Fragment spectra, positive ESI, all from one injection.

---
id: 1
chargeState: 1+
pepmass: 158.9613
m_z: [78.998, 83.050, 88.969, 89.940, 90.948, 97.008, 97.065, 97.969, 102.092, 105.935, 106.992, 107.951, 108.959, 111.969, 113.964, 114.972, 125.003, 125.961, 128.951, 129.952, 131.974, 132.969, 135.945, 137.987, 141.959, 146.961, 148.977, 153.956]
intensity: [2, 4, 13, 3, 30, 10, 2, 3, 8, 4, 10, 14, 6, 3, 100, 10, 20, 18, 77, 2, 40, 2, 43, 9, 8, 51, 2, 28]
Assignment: Likely inorganic or metal-containing ion. RT = 0.8 min

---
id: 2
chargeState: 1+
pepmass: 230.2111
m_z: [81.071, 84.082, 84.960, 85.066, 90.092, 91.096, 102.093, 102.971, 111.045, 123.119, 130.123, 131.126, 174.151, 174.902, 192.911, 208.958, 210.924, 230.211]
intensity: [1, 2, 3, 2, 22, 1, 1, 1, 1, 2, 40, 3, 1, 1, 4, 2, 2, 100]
label: [null, null, null, null, "C4H12NO+", null, null, null, null, null, "C7H16NO+", null, null, null, null, null, null, "precursor"]
Assignment: Ion C13H28NO2+, likely [M+H]+ of C13H27NO2; structure open. A better scan would help confirm this. RT = 0.9 min.
Ranked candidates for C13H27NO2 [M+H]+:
1-(4-hydroxybutyl)-2,2,6,6-tetramethylpiperidin-4-ol, CC1(C)CC(O)CC(C)(C)N1CCCCO 0.10
1-(2-hydroxybutyl)-2,2,6,6-tetramethylpiperidin-4-ol, CCC(O)CN1C(C)(C)CC(O)CC1(C)C 0.07
something else 0.83

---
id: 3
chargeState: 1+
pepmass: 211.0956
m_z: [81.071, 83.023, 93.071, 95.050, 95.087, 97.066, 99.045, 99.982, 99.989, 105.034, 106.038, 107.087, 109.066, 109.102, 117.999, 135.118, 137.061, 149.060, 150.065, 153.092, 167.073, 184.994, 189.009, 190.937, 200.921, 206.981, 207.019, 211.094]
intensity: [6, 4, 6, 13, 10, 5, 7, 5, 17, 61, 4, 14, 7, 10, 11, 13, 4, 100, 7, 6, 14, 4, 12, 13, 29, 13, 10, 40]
label: [null, null, "C7H9+", null, "C7H11+", "C6H9O+", "C5H7O2+", null, null, "C7H5O+", null, null, "C7H9O+", "C8H13+", null, null, null, "C9H9O2+ loss of C2H6O2", null, null, null, null, null, null, null, null, null, null]
Assignment: [M+H]+ of C11H14O4; a weak lead is 2-(2-Hydroxyethoxy)ethyl benzoate, O=C(OCCOCCO)c1ccccc1 or something close to it. Likely class: Benzene and substituted derivatives. RT = 0.8 min.
Ranked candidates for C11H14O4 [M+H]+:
2-(2-Hydroxyethoxy)ethyl benzoate, O=C(OCCOCCO)c1ccccc1 0.42
something else 0.58

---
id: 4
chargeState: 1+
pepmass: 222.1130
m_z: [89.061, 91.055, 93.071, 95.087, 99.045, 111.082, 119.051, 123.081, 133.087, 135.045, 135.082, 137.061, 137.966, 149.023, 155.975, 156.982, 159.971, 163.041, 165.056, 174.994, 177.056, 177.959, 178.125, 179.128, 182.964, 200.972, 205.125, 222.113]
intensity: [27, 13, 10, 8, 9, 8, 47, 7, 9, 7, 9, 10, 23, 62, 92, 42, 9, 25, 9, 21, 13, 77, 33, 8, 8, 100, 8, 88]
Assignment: Composition C12H16NO3+; not identified further. A better scan would help confirm this. Some main peaks are unassigned, so the spectrum may be mixed. RT = 0.9 min

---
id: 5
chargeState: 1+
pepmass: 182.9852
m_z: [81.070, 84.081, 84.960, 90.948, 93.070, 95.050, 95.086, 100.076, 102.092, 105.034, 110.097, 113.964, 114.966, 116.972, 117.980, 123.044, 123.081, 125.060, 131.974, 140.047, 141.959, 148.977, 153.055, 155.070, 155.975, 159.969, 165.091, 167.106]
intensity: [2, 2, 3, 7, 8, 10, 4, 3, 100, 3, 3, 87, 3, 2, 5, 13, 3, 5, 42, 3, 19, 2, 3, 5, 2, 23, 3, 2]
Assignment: Likely iron adduct ion: FeC5H7N2O2+. RT = 0.8 min

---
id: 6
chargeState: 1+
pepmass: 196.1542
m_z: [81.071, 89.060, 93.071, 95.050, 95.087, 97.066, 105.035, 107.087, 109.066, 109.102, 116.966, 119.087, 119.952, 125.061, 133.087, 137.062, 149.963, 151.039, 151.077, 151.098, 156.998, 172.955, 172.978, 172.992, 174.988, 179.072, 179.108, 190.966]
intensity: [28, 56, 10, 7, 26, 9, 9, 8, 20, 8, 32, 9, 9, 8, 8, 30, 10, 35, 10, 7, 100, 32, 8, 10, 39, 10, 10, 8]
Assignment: Tentative composition C8H22NO4+. Another ion of the same compound would help confirm this. Some main peaks are unassigned, so the spectrum may be mixed. RT = 0.8 min

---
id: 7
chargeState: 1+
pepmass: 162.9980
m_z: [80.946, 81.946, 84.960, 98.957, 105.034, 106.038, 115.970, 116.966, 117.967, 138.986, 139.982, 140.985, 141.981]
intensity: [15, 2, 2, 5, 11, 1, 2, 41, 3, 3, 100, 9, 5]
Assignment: Likely inorganic or metal-containing ion. RT = 0.8 min

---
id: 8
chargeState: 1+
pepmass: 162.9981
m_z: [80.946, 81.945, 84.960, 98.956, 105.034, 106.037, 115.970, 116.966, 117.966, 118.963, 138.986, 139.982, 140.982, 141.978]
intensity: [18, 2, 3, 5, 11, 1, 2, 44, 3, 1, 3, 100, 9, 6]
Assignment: Likely inorganic or metal-containing ion. RT = 0.9 min

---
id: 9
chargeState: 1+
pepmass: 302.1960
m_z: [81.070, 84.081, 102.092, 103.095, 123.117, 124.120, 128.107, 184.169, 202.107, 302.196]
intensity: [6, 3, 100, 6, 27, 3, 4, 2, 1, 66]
label: ["C6H9+", null, "C5H12NO+", null, null, null, null, null, null, "precursor"]
Assignment: Tentatively CC1(C)CC(OC(=O)CCC(=O)O)CC(C)(C)N1CCO (C15H27NO5, [M+H]+). RT = 0.7 min.
Ranked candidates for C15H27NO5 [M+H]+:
CC1(C)CC(OC(=O)CCC(=O)O)CC(C)(C)N1CCO 0.66
CC1(C)CC(O)CC(C)(C)N1CCOC(=O)CCC(=O)O 0.05
CCON1C(C)(C)CC(OC(=O)CCC(=O)O)CC1(C)C 0.04
CC(O)N1C(C)(C)CC(OC(=O)CCC(=O)O)CC1(C)C 0.03
something else 0.22

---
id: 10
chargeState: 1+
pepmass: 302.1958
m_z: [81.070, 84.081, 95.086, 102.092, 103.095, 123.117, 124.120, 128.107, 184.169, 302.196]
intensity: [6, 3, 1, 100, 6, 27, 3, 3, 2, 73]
label: ["C6H9+", null, null, "C5H12NO+", null, null, null, null, null, "precursor"]
Assignment: Tentatively CC1(C)CC(OC(=O)CCC(=O)O)CC(C)(C)N1CCO (C15H27NO5, [M+H]+). RT = 0.8 min.
Ranked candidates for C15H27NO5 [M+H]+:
CC1(C)CC(OC(=O)CCC(=O)O)CC(C)(C)N1CCO 0.66
CC1(C)CC(O)CC(C)(C)N1CCOC(=O)CCC(=O)O 0.05
CCON1C(C)(C)CC(OC(=O)CCC(=O)O)CC1(C)C 0.04
CC(O)N1C(C)(C)CC(OC(=O)CCC(=O)O)CC1(C)C 0.03
something else 0.22

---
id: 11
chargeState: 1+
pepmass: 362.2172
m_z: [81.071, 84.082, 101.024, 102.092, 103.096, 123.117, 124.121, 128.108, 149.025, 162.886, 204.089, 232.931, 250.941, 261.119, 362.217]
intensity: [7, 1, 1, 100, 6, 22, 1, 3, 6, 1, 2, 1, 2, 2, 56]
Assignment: Tentative formulas, best first: C17H32NO7+, score 0.70. Small ions: 102.092 C5H12NO+. RT = 0.9 min

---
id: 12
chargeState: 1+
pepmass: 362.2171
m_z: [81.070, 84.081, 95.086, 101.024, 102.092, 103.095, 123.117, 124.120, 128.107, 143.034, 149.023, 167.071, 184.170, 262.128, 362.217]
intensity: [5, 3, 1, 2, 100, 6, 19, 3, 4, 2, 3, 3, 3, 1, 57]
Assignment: Tentative formulas, best first: C17H32NO7+, score 0.88. Small ions: 102.092 C5H12NO+, 81.070 C6H9+. RT = 0.8 min

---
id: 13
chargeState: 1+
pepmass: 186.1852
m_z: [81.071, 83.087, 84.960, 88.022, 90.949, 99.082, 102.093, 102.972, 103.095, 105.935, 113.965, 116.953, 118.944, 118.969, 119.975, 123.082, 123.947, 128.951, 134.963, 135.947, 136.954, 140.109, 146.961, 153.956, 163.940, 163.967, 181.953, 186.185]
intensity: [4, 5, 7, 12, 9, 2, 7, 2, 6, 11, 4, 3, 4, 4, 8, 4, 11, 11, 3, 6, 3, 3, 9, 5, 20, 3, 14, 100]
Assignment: Likely inorganic or metal-containing ion. RT = 0.8 min

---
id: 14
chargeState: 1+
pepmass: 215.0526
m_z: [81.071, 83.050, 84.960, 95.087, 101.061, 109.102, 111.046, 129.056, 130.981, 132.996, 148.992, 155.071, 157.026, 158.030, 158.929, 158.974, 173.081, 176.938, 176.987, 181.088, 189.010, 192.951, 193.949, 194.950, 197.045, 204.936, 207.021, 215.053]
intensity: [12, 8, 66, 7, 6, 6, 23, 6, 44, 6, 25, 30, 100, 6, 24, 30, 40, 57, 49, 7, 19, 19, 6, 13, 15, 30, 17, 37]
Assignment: Tentative composition C7H12NaO6+. The call may need more than this one scan. Some main peaks are unassigned, so the spectrum may be mixed. RT = 0.8 min

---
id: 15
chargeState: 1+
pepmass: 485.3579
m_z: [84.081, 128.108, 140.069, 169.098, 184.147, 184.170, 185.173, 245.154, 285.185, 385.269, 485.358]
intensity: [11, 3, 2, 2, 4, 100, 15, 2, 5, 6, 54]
label: ["C5H10N+", null, null, null, null, "C11H22NO+", null, null, null, "C20H37N2O5+", "precursor"]
Assignment: Tentative composition C26H49N2O6+. RT = 0.8 min.
Ranked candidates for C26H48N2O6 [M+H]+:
CC1(C)CC(O)CC(C)(C)N1CCOC(=O)CCC(=O)OCCN1C(C)(C)CC(O)CC1(C)C (in silico) 0.16
something else 0.84

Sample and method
Listed for the study as a whole: Homo sapiens, environmental samples
Acquired on: Orbitrap (Q-Exactive)
Study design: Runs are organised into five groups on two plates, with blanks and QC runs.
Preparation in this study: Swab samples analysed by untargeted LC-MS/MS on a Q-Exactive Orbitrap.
Material: swab
